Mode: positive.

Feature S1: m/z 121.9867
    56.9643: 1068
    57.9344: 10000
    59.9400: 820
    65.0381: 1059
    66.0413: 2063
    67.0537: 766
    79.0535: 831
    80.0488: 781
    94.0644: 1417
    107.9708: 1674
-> No confident formula. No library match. Elutes at 671 s.

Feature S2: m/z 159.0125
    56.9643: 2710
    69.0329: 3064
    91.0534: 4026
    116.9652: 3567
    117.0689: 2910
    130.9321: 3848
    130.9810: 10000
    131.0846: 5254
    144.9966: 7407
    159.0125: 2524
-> Losses from the precursor: C2H4 to 130.9810, C3H6 to 116.9652. No confident formula. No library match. Elutes at 675 s.

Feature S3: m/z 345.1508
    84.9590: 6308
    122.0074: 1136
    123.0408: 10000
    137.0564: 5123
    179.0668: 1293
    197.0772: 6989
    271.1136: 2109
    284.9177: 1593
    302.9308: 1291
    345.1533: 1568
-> No confident formula. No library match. Elutes at 678 s.

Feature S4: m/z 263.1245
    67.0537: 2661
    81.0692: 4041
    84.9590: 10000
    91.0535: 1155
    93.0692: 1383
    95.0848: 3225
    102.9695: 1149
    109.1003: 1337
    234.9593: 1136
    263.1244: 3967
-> Low-mass fragments fit 109.1003 C8H13+, 95.0848 C7H11+, 93.0692 C7H9+, 91.0535 C7H7+, 81.0692 C6H9+, 67.0537 C5H7+. No confident formula. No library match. Elutes at 678 s.

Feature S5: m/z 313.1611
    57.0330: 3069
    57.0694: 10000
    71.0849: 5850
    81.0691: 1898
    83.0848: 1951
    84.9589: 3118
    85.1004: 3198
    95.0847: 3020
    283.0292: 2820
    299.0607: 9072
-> Ion formula probably C14H26NaO6+. The call may need more than this one scan. Confidence 0.70. Elutes at 679 s.
Peak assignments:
- 57.0330 = C3H5O+
- 57.0694 = C4H9+
- 71.0849 = C5H11+
- 81.0691 = C6H9+
- 83.0848 = C6H11+
- 85.1004 = C6H13+
- 95.0847 = C7H11+

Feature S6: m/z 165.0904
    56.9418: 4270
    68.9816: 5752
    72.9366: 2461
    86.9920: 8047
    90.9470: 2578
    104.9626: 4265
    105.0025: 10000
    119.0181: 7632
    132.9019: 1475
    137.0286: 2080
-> Ion formula probably C10H13O2+. The call may need more than this one scan. Some main peaks are unassigned, so the spectrum may be mixed. Elutes at 680 s.

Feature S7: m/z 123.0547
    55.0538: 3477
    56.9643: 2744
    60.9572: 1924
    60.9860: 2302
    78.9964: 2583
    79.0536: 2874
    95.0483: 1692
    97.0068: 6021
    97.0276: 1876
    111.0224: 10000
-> Composition C6H7N2O+; not identified further. A better scan would help confirm this. Some main peaks are unassigned, so the spectrum may be mixed. Elutes at 682 s.

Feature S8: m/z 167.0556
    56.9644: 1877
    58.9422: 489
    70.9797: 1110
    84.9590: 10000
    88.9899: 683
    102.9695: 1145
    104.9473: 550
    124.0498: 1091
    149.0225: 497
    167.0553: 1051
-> Ion formula probably C6H7N4O2+. A better scan would help confirm this. Some main peaks are unassigned, so the spectrum may be mixed. Elutes at 682 s.

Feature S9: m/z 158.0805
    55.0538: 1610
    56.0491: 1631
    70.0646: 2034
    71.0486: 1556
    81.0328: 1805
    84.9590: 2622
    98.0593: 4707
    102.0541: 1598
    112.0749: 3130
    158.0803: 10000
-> Likely formula C7H11NO3 ([M+H]+, ion C7H12NO3+). Confidence 0.72. Elutes at 683 s.
Peak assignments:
- 55.0538 = C4H7+
- 56.0491 = C3H6N+
- 70.0646 = C4H8N+ (C3H4O3 lost)
- 71.0486 = C4H7O+ (C3H5NO2 lost)
- 81.0328 = C5H5O+ (C2H7NO2 lost)
- 98.0593 = C5H8NO+ (C2H4O2 lost)
- 102.0541 = C4H8NO2+ (C3H4O lost)
- 112.0749 = C6H10NO+ (CH2O2 lost)
- 158.0803 = precursor

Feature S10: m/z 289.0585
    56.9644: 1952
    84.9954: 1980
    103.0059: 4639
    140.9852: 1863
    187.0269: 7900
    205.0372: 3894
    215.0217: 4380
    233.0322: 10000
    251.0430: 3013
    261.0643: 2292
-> Likely calcium adduct ion: CaC11H16NO4Na+. Confidence 0.71. Elutes at 683 s.

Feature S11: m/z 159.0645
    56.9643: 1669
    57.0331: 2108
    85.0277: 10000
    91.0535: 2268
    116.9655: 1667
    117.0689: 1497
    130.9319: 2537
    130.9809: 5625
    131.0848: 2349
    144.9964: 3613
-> Likely formula C7H10O4 ([M+H]+, ion C7H11O4+). Elutes at 685 s.

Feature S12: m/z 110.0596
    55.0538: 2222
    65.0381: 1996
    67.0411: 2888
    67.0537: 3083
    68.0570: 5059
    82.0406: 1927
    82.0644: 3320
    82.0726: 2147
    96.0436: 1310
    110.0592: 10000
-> Likely formula C6H7NO ([M+H]+, ion C6H8NO+). Confidence 0.84. Elutes at 687 s.
Peak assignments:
- 55.0538 = C4H7+ (C2HNO lost)
- 65.0381 = C5H5+ (CH3NO lost)
- 67.0537 = C5H7+ (HNCO lost)
- 82.0644 = C5H8N+ (CO lost)
- 96.0436 = C5H6NO+ (CH2 lost)
- 110.0592 = precursor

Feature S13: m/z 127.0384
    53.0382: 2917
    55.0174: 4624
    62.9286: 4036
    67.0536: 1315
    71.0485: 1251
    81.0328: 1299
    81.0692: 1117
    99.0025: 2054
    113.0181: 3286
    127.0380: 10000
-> Ion formula probably C6H7O3+. Elutes at 687 s.

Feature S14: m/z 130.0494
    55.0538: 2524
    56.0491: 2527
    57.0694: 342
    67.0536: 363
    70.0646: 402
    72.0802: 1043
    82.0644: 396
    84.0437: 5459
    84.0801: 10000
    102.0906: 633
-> Likely formula C5H7NO3 ([M+H]+, ion C5H8NO3+). Elutes at 690 s.

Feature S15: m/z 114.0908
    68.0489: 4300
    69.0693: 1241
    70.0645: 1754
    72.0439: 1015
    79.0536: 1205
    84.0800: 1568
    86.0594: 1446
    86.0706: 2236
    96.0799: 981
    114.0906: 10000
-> Likely formula C6H11NO ([M+H]+, ion C6H12NO+). Confidence 0.72. Elutes at 692 s.
Ranked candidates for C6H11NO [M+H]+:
- 33% Caprolactam, OC1=NCCCCC1
- 5% 2-imino-4-methylpentanal, CC(C)CC(=N)C=O
- 5% 2-iminohexanal, CCCCC(=N)C=O
- 57% not listed
Peak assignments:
- 68.0489 = C4H6N+ (C2H6O lost)
- 69.0693 = C5H9+ (CH3NO lost)
- 70.0645 = C4H8N+ (C2H4O lost)
- 72.0439 = C3H6NO+ (C3H6 lost)
- 79.0536 = C6H7+ (H2O + NH3 lost)
- 84.0800 = C5H10N+ (CH2O lost)
- 86.0594 = C4H8NO+ (C2H4 lost)
- 96.0799 = C6H10N+ (H2O lost)
- 114.0906 = precursor

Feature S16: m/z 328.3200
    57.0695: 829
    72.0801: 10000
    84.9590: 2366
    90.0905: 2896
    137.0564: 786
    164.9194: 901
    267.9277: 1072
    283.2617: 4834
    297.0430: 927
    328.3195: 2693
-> Composition C20H42NO2+; not identified further. A better scan would help confirm this. Confidence 0.97. Elutes at 693 s.
Peak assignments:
- 57.0695 = C4H9+
- 72.0801 = C4H10N+
- 90.0905 = C4H12NO+
- 283.2617 = C18H35O2+ (C2H7N lost)
- 328.3195 = precursor

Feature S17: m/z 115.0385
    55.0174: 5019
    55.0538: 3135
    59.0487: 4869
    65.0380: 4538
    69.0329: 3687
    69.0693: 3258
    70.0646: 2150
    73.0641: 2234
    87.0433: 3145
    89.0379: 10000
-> Losses from the precursor: CO to 87.0433, CH2O2 to 69.0329, C2H4O2 to 55.0174. Low-mass fragments fit 87.0433 C4H7O2+, 69.0329 C4H5O+, 65.0380 C5H5+, 59.0487 C3H7O+, 55.0538 C4H7+, 55.0174 C3H3O+. No confident formula. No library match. Elutes at 693 s.

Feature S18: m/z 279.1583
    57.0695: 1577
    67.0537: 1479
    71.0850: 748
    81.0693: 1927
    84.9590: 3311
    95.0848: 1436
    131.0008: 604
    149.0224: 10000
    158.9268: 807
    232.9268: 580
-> Likely formula C16H22O4 ([M+H]+, ion C16H23O4+). Likely class: Benzene and substituted derivatives. Confidence 0.84. Elutes at 695 s.
Ranked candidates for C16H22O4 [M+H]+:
- 20% Dibutyl phthalate, CCCCOC(=O)c1ccccc1C(=O)OCCCC
- 6% Diisobutyl phthalate, CC(C)COC(=O)c1ccccc1C(=O)OCC(C)C
- 3% MEHP, CCCCC(CC)COC(=O)c1ccccc1C(=O)O
- 71% not listed
Peak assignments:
- 57.0695 = C4H9+
- 67.0537 = C5H7+
- 71.0850 = C5H11+
- 81.0693 = C6H9+
- 95.0848 = C7H11+
- 149.0224 = C8H5O3+

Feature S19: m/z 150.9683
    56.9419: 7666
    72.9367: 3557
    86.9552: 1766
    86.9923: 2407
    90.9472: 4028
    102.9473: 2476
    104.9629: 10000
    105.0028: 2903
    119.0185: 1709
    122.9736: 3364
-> Likely inorganic or metal-containing ion. Confidence 0.80. Elutes at 696 s.

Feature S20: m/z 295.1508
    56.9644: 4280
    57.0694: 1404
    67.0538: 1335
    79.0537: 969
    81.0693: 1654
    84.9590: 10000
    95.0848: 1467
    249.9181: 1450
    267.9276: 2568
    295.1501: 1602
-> Low-mass fragments fit 95.0848 C7H11+, 81.0693 C6H9+, 79.0537 C6H7+, 67.0538 C5H7+, 57.0694 C4H9+. No confident formula. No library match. Elutes at 699 s.

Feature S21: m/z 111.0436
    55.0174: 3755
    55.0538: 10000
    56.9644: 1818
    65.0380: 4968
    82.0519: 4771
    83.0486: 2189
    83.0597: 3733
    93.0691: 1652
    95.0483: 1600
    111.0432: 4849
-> Likely formula C6H6O2 ([M+H]+, ion C6H7O2+). Confidence 0.72. Elutes at 700 s.
Ranked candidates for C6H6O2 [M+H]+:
- 5% Hydroquinone, Oc1ccc(O)cc1
- 4% Resorcinol, Oc1cccc(O)c1
- 4% Catechol, Oc1ccccc1O
- 87% not listed
Peak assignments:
- 55.0174 = C3H3O+ (C3H4O lost)
- 55.0538 = C4H7+ (C2O2 lost)
- 65.0380 = C5H5+ (CH2O2 lost)
- 83.0486 = C5H7O+ (CO lost)
- 111.0432 = precursor

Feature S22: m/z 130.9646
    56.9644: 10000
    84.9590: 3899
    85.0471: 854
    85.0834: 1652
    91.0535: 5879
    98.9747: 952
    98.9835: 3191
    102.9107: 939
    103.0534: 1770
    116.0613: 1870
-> Likely calcium adduct ion: CaC2H3O4+. Confidence 0.85. Elutes at 701 s.

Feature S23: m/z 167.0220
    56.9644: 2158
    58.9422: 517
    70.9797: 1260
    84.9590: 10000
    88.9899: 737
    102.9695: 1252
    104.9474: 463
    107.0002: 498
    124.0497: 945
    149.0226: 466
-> Likely inorganic or metal-containing ion. Confidence 0.80. Elutes at 703 s.

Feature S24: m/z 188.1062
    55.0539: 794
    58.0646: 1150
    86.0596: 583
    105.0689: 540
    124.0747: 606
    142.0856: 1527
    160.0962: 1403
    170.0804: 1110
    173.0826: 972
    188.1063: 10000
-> Ion formula probably C12H14NO+. Confidence 0.74. Elutes at 705 s.
Peak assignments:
- 55.0539 = C4H7+
- 58.0646 = C3H8N+
- 86.0596 = C4H8NO+
- 105.0689 = C8H9+ (C4H5NO lost)
- 124.0747 = C7H10NO+ (C5H4 lost)
- 173.0826 = C11H11NO+•
- 188.1063 = precursor

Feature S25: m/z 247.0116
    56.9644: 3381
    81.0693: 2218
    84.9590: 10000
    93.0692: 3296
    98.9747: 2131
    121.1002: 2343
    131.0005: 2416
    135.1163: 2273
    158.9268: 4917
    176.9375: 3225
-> Likely calcium adduct ion: CaC7H11O7+. Confidence 0.58. Elutes at 707 s.

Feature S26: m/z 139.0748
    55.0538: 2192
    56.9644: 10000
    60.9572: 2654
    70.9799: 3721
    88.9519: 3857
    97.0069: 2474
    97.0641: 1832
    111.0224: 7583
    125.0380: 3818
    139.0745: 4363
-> Ion formula probably C8H11O2+. The call may need more than this one scan. Some main peaks are unassigned, so the spectrum may be mixed. Elutes at 708 s.

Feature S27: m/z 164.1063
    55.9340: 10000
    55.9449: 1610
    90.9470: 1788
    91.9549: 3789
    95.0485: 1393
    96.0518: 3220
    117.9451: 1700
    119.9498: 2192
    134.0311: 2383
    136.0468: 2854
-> Ion formula probably C10H14NO+. The call may need more than this one scan. Some main peaks are unassigned, so the spectrum may be mixed. Elutes at 710 s.

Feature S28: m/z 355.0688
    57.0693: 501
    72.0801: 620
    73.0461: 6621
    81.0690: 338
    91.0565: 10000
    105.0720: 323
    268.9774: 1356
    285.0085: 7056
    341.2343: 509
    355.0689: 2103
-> Likely siloxane background ion. Confidence 0.95. Elutes at 712 s.

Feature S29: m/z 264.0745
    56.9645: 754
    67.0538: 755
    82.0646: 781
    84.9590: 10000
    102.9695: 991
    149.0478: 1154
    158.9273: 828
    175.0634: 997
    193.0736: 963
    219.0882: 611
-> Likely calcium adduct ion: CaC8H18NO6+. Confidence 0.67. Elutes at 713 s.

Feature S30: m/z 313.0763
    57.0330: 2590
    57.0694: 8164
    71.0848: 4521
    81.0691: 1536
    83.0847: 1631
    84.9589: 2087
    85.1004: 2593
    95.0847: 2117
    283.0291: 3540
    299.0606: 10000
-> Low-mass fragments fit 95.0847 C7H11+, 85.1004 C6H13+, 83.0847 C6H11+, 81.0691 C6H9+, 71.0848 C5H11+, 57.0694 C4H9+, 57.0330 C3H5O+. No confident formula. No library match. Elutes at 713 s.

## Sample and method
Mass spectrometer: Orbitrap Fusion Lumos
Study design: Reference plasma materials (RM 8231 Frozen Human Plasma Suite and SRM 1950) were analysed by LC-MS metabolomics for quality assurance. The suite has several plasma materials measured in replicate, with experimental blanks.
Run type: blank
Method: C18 HSS T3, positive mode
Project: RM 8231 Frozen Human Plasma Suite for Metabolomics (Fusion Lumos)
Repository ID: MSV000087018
